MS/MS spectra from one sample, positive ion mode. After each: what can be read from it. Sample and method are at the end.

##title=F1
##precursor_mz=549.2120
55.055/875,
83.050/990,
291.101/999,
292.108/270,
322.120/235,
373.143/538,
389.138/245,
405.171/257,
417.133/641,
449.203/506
Tentative composition C31H33O9+. Collision energy 27.5.
Fragment ions: m/z 55.055 C4H7+; m/z 83.050 C5H7O+; m/z 291.101 C19H15O3+; m/z 322.120 C20H18O4+•; m/z 373.143 C24H21O4+; m/z 389.138 C24H21O5+; m/z 405.171 C25H25O5+; m/z 417.133 C25H21O6+

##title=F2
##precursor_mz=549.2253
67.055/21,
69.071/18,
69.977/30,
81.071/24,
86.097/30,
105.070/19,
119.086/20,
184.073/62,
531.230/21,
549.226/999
By mass alone: 119.086 C9H11+, 105.070 C8H9+, 86.097 C5H12N+. Collision energy 27.5.

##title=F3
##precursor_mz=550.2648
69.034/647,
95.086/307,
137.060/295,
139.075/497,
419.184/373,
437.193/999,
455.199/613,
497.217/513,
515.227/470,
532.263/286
Tentative composition C28H40NO10+. Collision energy 27.5.
Fragment ions: m/z 69.034 C4H5O+; m/z 95.086 C7H11+; m/z 137.060 C8H9O2+; m/z 139.075 C8H11O2+; m/z 497.217 C28H33O8+ (2 H2O + NH3 lost); m/z 515.227 C28H35O9+ (H2O + NH3 lost)
Possible structures for C28H36O10 [M+NH4]+ (probability): Nomilinic acid, CC(=O)OC(CC(=O)O)C1(C)C(C(C)(C)O)CC(=O)C2(C)C1CCC1(C)C(c3ccoc3)OC(=O)C3OC312: 14%; something else: 86%

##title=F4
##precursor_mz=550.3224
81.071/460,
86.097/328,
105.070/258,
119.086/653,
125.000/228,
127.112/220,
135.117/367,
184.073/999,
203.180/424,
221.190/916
By mass alone: 135.117 C10H15+, 127.112 C8H15O+, 119.086 C9H11+, 105.070 C8H9+, 86.097 C5H12N+. Collision energy 27.5.

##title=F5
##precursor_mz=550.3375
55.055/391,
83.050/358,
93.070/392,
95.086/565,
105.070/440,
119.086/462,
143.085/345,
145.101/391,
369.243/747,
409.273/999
Ion C30H48NO8+, likely [M+NH4]+ of C30H44O8; structure open. Collision energy 27.5.
Fragment ions: m/z 55.055 C4H7+; m/z 83.050 C5H7O+; m/z 93.070 C7H9+; m/z 95.086 C7H11+; m/z 105.070 C8H9+; m/z 119.086 C9H11+; m/z 143.085 C11H11+; m/z 145.101 C11H13+; m/z 369.243 C24H33O3+

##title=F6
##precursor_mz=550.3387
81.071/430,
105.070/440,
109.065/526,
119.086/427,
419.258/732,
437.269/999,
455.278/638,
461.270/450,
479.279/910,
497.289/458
By mass alone: 119.086 C9H11+, 109.065 C7H9O+, 105.070 C8H9+. Ranked ion formulas (unconfirmed): C30H48NO8+ (80% of fragment height). Collision energy 27.5.

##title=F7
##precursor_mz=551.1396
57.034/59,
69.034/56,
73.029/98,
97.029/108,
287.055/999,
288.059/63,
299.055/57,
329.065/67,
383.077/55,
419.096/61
Tentatively O=c1c(OC2OC(CO)C(O)C2OC2OCC(O)C(O)C2O)c(-c2ccc(O)cc2)oc2cc(O)cc(O)c12 or a related isomer (C25H26O14, [M+H]+). Likely class: Flavonoids. Collision energy 27.5.
Fragment ions: m/z 57.034 C3H5O+; m/z 69.034 C4H5O+; m/z 73.029 C3H5O2+; m/z 97.029 C5H5O2+; m/z 287.055 C15H11O6+; m/z 299.055 C16H11O6+; m/z 329.065 C17H13O7+; m/z 383.077 C20H15O8+
Possible structures for C25H26O14 [M+H]+ (probability): O=c1c(OC2OC(CO)C(O)C2OC2OCC(O)C(O)C2O)c(-c2ccc(O)cc2)oc2cc(O)cc(O)c12: 14%; O=c1c(OC2OCC(O)C(O)C2OC2OCC(O)C(O)C2O)c(-c2ccc(O)cc2)oc2cc(O)cc(O)c12: 4%; something else: 82%

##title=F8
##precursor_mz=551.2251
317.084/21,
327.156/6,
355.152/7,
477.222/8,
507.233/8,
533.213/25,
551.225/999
Ranked ion formulas (unconfirmed): C26H35N2O11+ (86% of fragment height). Collision energy 27.5.

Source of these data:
Organism listed for the study: Schisandra chinensis
MS platform: Q Exactive
Title: Reference metabolome of Schisandra chinensis, several tissues, redundant spectra removed
